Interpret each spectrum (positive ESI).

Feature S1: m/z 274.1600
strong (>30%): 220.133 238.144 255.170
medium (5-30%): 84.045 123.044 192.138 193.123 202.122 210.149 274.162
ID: Small ions: 84.045 C4H6NO+. No formula scored well. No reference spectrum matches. RT 2.4 min.

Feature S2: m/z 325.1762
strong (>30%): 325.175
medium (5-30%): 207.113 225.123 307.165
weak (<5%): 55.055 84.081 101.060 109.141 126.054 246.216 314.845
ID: Ion formula probably C16H25N2O5+. A better scan would help confirm this. Estimated probability 0.76. RT 2.4 min.
Fragment ions: 325.175 C16H25N2O5+ (precursor); 307.165 C16H23N2O4+; 225.123 C11H17N2O3+; 207.113 C11H15N2O2+; 126.054 C6H8NO2+; 101.060 C5H9O2+; 84.081 C5H10N+; 55.055 C4H7+

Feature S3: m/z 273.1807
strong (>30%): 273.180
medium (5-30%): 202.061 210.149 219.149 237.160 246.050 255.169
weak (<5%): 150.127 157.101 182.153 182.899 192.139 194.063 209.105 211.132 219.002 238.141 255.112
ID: Ion formula probably C13H25N2O4+. A better scan would help confirm this. Estimated probability 0.88. RT 2.4 min.
Fragment ions: 273.180 C13H25N2O4+ (precursor); 255.169 C13H23N2O3+; 237.160 C13H21N2O2+; 219.149 C13H19N2O+; 210.149 C12H20NO2+; 192.139 C12H18NO+; 182.153 C11H20NO+; 157.101 C12H13+; 150.127 C10H16N+

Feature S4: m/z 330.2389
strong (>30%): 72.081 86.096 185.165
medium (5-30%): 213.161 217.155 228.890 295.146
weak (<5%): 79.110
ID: Ion C16H32N3O4+, likely [M+H]+ of C16H31N3O4; structure open. Estimated probability 0.98. RT 2.4 min.
Possible structures for C16H31N3O4 [M+H]+ (probability): Leu-Val-Val, CC(C)CC(N)C(=O)NC(C(=O)NC(C(=O)O)C(C)C)C(C)C, p=11%; Ile-Val-Val, CCC(C)C(N)C(=O)NC(C(=O)NC(C(=O)O)C(C)C)C(C)C, p=5%; Val-Ile-Val, CCC(C)C(NC(=O)C(N)C(C)C)C(=O)NC(C(=O)O)C(C)C, p=5%; Val-Leu-Val, CC(C)CC(NC(=O)C(N)C(C)C)C(=O)NC(C(=O)O)C(C)C, p=3%; none of these, p=76%
Fragment ions: 217.155 C10H21N2O3+; 185.165 C10H21N2O+; 86.096 C5H12N+; 72.081 C4H10N+

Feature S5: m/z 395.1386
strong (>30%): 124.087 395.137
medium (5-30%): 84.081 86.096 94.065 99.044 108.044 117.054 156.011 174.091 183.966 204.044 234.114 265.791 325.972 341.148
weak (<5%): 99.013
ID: Ion C17H23N4O5S+, likely [M+H]+ of C17H22N4O5S; structure open. Class: Benzene and substituted derivatives. A better scan would help confirm this. Estimated probability 0.86. RT 2.4 min.
Fragment ions: 395.137 C17H23N4O5S+ (precursor); 174.091 C11H12NO+; 156.011 C6H6NO2S+; 124.087 C6H10N3+; 117.054 C5H9O3+; 108.044 C6H6NO+; 99.044 C5H7O2+; 94.065 C6H8N+; 86.096 C5H12N+; 84.081 C5H10N+

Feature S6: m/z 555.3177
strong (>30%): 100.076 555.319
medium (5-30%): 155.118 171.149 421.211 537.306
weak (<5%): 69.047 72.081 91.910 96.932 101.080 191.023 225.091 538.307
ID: Ion formula probably C30H43N4O6+. A better scan would help confirm this. Estimated probability 0.68. RT 2.5 min.
Fragment ions: 555.319 C30H43N4O6+ (precursor); 537.306 C30H41N4O5+; 421.211 C25H29N2O4+; 225.091 C15H13O2+; 171.149 C9H19N2O+; 155.118 C8H15N2O+; 100.076 C5H10NO+

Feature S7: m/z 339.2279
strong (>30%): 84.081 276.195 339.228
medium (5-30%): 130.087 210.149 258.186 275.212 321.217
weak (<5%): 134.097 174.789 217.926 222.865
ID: Ion formula probably C18H31N2O4+. Estimated probability 0.64. RT 2.5 min.
Possible structures for C18H30N2O4 [M+H]+ (probability): NC(CCCCn1cccc1CCCCCCCC(=O)O)C(=O)O (in silico), p=16%; none of these, p=84%
Fragment ions: 339.228 C18H31N2O4+ (precursor); 321.217 C18H29N2O3+; 276.195 C17H26NO2+; 275.212 C17H27N2O+; 258.186 C17H24NO+; 210.149 C12H20NO2+; 134.097 C9H12N+; 130.087 C6H12NO2+; 84.081 C5H10N+

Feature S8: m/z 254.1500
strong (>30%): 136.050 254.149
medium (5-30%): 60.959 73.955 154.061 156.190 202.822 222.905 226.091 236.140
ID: Ion formula probably C12H20N3O3+. A better scan would help confirm this. Estimated probability 0.67. RT 2.5 min.
Fragment ions: 254.149 C12H20N3O3+ (precursor); 236.140 C12H18N3O2+; 154.061 C6H8N3O2+; 136.050 C6H6N3O+

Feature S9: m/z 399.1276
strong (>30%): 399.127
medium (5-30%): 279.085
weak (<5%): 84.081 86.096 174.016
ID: [M+Na]+ of C17H20N4O6, probably Riboflavin, Cc1cc2nc3c(=O)[nH]c(=O)nc-3n(CC(O)C(O)C(O)CO)c2cc1C. A better scan would help confirm this. Estimated probability 0.77. RT 2.5 min.
Possible structures for C17H20N4O6 [M+Na]+ (probability): Riboflavin, Cc1cc2nc3c(=O)[nH]c(=O)nc-3n(CC(O)C(O)C(O)CO)c2cc1C, p=77%; none of these, p=23%
Fragment ions: 399.127 C17H20N4NaO6+ (precursor); 174.016 C7H5NNaO3+; 86.096 C5H12N+; 84.081 C5H10N+

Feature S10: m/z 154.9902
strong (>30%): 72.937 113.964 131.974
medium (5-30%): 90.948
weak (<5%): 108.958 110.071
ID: Reads as inorganic or metal-containing ion. Estimated probability 0.80. RT 2.5 min.

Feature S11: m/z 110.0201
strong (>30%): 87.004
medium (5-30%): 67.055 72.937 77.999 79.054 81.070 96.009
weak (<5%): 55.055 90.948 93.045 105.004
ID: Likely magnesium adduct ion: MgC2H4N3O+. A better scan would help confirm this. Estimated probability 0.90. RT 2.5 min.

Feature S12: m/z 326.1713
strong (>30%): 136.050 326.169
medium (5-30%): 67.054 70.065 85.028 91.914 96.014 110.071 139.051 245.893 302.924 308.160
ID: Ion formula probably C15H24N3O5+. A better scan would help confirm this. Estimated probability 0.72. RT 2.5 min.
Fragment ions: 326.169 C15H24N3O5+ (precursor); 308.160 C15H22N3O4+; 139.051 C6H7N2O2+; 136.050 C6H6N3O+; 110.071 C5H8N3+; 85.028 C4H5O2+; 70.065 C4H8N+; 67.054 C5H7+

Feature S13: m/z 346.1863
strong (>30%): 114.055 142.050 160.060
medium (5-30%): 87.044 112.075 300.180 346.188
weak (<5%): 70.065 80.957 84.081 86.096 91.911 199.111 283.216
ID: Small ions: 160.060 C6H10NO4+, 142.050 C6H8NO3+, 114.055 C5H8NO2+, 112.075 C6H10NO+, 87.044 C4H7O2+. No formula scored well. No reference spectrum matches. RT 2.6 min.

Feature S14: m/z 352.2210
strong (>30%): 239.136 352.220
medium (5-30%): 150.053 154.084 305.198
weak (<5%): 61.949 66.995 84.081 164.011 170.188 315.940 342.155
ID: Ion formula probably C16H31N3NaO4+. Estimated probability 0.73. RT 2.6 min.
Fragment ions: 352.220 C16H31N3NaO4+ (precursor); 239.136 C10H20N2NaO3+; 154.084 C6H13NNaO2+; 150.053 C6H9NNaO2+; 84.081 C5H10N+

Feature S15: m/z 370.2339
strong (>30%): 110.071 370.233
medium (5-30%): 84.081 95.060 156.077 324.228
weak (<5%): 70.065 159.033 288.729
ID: Ion formula probably C18H32N3O5+. Class: Carboxylic acids and derivatives. Estimated probability 0.84. RT 2.6 min.
Fragment ions: 370.233 C18H32N3O5+ (precursor); 324.228 C17H30N3O3+; 156.077 C6H10N3O2+; 110.071 C5H8N3+; 95.060 C5H7N2+; 84.081 C5H10N+; 70.065 C4H8N+

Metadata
Sample origin: Mus musculus
Acquired on: Q Exactive
Sample: treatment: BBS (control); time: post stress; latitude and longitude as deposited: 42.06 N, 87.67 W; material: stool; extract: methanol-water (1:1); sleep: ad libitum; method: C18 reverse phase, positive mode, Q Exactive; strain: C57BL/6N
Data set: ONR Primary - Stool
